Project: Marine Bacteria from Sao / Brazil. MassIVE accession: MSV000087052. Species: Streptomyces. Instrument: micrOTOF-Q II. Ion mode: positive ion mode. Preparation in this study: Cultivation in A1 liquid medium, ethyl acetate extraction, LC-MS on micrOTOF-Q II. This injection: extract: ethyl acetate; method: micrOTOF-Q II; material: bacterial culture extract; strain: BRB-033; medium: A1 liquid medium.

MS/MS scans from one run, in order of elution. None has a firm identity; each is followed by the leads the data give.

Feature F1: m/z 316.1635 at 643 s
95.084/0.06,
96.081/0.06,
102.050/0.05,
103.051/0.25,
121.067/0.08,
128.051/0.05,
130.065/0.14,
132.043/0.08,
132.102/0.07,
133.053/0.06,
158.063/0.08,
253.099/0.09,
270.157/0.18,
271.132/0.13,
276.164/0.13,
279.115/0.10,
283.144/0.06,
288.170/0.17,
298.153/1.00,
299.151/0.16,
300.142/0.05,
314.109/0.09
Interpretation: Precursor loses CH2O2 to 270.157. By mass alone: 96.081 C6H10N+. Tentative formulas, best first: C17H22N3O3+ (score 0.31, explains 69%). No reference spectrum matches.

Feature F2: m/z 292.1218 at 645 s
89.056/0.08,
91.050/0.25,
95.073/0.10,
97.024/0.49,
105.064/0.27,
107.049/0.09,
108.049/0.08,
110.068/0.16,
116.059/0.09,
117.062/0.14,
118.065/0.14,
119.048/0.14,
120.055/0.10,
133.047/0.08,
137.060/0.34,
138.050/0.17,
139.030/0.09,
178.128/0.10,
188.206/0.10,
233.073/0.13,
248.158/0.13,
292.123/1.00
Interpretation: By mass alone: 105.064 C3H9N2O2+. No confident formula. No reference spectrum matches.

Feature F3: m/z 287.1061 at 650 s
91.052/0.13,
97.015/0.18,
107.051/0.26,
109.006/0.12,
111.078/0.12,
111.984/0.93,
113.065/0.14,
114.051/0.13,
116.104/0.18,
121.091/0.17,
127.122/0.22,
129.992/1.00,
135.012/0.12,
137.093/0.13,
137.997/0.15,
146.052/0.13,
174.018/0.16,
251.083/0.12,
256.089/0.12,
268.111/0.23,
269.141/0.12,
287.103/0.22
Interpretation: Precursor loses 2 H2O to 251.083. By mass alone: 127.122 C7H15N2+. No confident formula. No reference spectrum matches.

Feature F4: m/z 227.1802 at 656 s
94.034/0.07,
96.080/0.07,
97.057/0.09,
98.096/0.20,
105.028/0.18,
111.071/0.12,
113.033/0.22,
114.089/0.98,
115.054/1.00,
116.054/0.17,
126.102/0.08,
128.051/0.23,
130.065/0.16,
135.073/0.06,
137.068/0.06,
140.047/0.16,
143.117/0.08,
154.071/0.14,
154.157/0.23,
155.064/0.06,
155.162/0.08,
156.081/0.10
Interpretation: No confident formula. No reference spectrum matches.

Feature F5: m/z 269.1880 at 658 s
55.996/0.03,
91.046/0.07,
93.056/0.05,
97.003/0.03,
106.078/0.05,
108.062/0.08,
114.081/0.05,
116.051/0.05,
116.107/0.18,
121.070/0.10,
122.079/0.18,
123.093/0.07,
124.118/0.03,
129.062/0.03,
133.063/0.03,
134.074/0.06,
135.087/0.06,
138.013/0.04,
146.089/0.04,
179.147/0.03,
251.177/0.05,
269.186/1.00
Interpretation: Precursor loses H2O to 251.177. By mass alone: 123.093 C7H11N2+, 122.079 C4H12NO3+. No confident formula. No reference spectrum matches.

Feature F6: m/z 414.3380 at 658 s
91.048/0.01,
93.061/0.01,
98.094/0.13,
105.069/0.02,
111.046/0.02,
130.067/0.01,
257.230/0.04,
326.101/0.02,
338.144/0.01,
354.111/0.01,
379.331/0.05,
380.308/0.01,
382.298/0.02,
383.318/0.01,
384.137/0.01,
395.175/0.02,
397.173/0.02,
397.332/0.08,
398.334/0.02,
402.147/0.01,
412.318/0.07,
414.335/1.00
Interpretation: Best ion formula, uncertain: C27H44NO2+. A better scan would help confirm this.

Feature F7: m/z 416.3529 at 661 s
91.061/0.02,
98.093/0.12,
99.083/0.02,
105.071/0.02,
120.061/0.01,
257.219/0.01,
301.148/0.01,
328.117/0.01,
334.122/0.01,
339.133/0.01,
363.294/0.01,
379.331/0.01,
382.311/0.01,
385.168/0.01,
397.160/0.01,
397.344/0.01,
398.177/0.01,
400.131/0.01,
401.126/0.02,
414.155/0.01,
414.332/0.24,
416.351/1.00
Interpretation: Best ion formula, uncertain: C27H46NO2+.

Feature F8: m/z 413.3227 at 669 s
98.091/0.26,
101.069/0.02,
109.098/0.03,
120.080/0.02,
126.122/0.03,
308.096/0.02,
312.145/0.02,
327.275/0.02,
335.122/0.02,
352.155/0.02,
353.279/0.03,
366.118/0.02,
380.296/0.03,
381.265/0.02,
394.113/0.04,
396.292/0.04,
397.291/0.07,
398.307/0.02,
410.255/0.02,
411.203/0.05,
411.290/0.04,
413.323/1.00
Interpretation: Precursor loses NH3 to 396.292. By mass alone: 101.069 C4H9N2O+. No confident formula. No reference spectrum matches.
